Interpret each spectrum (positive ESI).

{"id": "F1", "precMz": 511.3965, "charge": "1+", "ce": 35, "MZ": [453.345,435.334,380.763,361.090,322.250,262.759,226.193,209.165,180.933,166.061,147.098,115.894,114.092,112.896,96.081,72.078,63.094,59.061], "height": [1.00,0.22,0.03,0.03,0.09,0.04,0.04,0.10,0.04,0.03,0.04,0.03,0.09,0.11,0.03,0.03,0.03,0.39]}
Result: Best ion formula, uncertain: C26H51N6O4+. This ion alone may not settle the call. RT 91 s.
Fragment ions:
- 453.345 C24H45N4O4+ loss of C2H6N2
- 435.334 C24H43N4O3+ loss of C2H8N2O
- 322.250 C18H32N3O2+
- 226.193 C12H24N3O+
- 209.165 C12H21N2O+
- 114.092 C6H12NO+
- 59.061 C2H7N2+

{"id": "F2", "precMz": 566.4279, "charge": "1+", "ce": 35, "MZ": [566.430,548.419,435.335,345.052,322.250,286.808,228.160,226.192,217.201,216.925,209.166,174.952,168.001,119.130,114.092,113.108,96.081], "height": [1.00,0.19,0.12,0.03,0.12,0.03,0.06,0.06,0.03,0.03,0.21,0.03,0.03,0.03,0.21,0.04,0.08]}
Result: Tentatively O=C1CCCCCNC(=O)CCCCCNC(=O)CCCCCNC(=O)CCCCCNC(=O)CCCCCN1 (C30H55N5O5, [M+H]+). RT 136 s.
Fragment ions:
- 566.430 C30H56N5O5+ (precursor)
- 548.419 C30H54N5O4+ loss of H2O
- 435.335 C24H43N4O3+
- 322.250 C18H32N3O2+
- 228.160 C12H22NO3+
- 226.192 C12H24N3O+
- 209.166 C12H21N2O+
- 119.130 C4H15N4+
- 114.092 C6H12NO+
- 113.108 C6H13N2+
- 96.081 C6H10N+
Candidates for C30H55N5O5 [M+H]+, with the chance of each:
- O=C1CCCCCNC(=O)CCCCCNC(=O)CCCCCNC(=O)CCCCCNC(=O)CCCCCN1, p=0.56
- other, p=0.44

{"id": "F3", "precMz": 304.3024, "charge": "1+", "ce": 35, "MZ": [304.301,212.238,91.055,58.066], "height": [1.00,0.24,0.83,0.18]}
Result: Best ion formula, uncertain: C18H40NO2+. The selected precursor is its M+2 isotope peak. RT 158 s.

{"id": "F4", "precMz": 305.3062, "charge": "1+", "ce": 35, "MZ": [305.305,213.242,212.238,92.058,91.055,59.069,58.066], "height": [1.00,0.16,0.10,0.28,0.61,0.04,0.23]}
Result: No formula scored well. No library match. RT 159 s.

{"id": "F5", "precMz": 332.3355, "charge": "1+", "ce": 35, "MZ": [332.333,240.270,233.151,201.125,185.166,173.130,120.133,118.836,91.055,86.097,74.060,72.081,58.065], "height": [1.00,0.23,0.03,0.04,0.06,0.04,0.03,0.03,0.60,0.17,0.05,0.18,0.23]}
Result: No formula scored well. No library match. RT 159 s.

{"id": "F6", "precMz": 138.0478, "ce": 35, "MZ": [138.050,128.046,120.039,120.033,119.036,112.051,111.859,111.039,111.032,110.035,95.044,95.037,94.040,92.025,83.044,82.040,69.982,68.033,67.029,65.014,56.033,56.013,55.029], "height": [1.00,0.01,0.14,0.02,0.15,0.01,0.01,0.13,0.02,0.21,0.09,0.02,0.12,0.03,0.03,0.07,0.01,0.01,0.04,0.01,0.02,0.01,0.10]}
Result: No formula scored well. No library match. RT 159 s.

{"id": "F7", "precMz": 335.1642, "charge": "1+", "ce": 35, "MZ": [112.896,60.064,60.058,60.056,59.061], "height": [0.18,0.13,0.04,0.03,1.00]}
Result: Ranked ion formulas (unconfirmed): C17H24ClN4O+, score 0.15. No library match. RT 172 s.

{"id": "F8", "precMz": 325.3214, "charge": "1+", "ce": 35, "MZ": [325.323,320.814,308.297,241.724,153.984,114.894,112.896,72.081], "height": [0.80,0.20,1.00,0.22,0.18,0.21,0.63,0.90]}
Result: Best ion formula, uncertain: C20H41N2O+. RT 195 s.
Fragment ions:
- 325.323 C20H41N2O+ (precursor)
- 308.297 C20H38NO+ loss of NH3
- 72.081 C4H10N+

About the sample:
Source: Vibrio cholerae
Instrument: Thermo Fusion Orbitrap
Strain: N16961 background
Material: bacterial cells
Method: hilic pos
Sample: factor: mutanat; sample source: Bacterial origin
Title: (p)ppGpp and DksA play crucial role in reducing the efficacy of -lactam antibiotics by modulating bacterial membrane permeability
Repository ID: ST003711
